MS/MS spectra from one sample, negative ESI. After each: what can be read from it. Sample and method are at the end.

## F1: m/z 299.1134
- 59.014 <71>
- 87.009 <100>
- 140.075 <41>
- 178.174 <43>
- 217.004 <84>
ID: Best ion formula, uncertain: C14H19O7-. (p = 0.79) The spectrum may be mixed. Observed at 10.2 min. CE 30.
Assigned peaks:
59.014 C2H3O2-
87.009 C3H3O3-

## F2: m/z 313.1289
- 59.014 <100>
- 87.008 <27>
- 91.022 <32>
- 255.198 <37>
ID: Best ion formula, uncertain: C15H21O7-. This scan alone may not settle the call. (p = 0.85) The spectrum may be mixed. Observed at 10.2 min. CE 30.
Assigned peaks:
59.014 C2H3O2-
87.008 C3H3O3-

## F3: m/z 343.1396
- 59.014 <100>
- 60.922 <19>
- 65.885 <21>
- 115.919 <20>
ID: Best ion formula, uncertain: C16H23O8-. (p = 0.64) The spectrum may be mixed. Observed at 10.2 min. CE 30.
Assigned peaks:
59.014 C2H3O2-

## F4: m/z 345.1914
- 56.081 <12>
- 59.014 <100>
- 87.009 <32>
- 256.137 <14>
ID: Best ion formula, uncertain: C17H29O7-. (p = 0.66) The spectrum may be mixed. Observed at 10.2 min. CE 30.
Assigned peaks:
59.014 C2H3O2-
87.009 C3H3O3-

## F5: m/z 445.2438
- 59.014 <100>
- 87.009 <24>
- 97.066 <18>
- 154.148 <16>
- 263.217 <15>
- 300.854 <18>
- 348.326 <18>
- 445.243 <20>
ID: Best ion formula, uncertain: C22H37O9-. This scan alone may not settle the call. (p = 0.71) The spectrum may be mixed. Observed at 10.2 min. CE 30.
Assigned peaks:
59.014 C2H3O2-
87.009 C3H3O3-
97.066 C6H9O-
445.243 C22H37O9- precursor

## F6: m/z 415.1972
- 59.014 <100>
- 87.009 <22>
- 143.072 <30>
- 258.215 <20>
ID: Best ion formula, uncertain: C20H31O9-. (p = 0.71) The spectrum may be mixed. Observed at 10.2 min. CE 30.
Assigned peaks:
59.014 C2H3O2-
87.009 C3H3O3-
143.072 C7H11O3-

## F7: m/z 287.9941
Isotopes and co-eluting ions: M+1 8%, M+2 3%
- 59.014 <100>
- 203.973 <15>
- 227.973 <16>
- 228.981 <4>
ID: Losses from the precursor: C2H4O2 to 227.973. Formula candidates: C8H8N3O5P2- (score 0.81, explains 100%). The first would be C8H9N3O5P2 as [M-H]-. Under C8H8N3O5P2-: main product ions: 227.973 C6H4N3O3P2-, 203.973 C4H4N3O3P2-, 59.014 C2H3O2-. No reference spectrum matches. Observed at 10.2 min. CE 30.

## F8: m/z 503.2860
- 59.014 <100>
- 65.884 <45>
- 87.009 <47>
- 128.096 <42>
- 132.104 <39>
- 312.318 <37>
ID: Best ion formula, uncertain: C25H43O10-. Another ion of the same compound would help confirm this. Much of the strong signal is not assigned to this ion. The spectrum may be mixed. Observed at 10.2 min. CE 30.

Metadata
Organism or sample type: Caenorhabditis elegans
Mass spectrometer: Thermo Orbitrap ID-X Tribrid
Study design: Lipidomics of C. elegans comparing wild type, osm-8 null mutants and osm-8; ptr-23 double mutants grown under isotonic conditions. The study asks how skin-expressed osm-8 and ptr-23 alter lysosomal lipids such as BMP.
Medium: NGM plates with OP50, 51 mM NaCl
Genotype: osm-8(dr170) mutant
Time: day 1 adult
Method: negative mode lipidomics, C18
Material: whole worms (day 1 adults)
Dataset: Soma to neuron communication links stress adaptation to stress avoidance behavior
